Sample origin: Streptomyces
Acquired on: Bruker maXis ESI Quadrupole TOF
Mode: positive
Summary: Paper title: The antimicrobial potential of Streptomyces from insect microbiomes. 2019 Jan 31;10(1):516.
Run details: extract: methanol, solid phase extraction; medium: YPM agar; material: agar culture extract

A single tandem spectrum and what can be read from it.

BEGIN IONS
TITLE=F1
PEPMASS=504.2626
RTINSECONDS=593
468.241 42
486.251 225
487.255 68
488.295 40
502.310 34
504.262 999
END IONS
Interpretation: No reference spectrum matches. Candidate ion formulas, none certain: C27H38NO8+ 0.24. Losses from the precursor: H2O to 486.251, 2 H2O to 468.241.
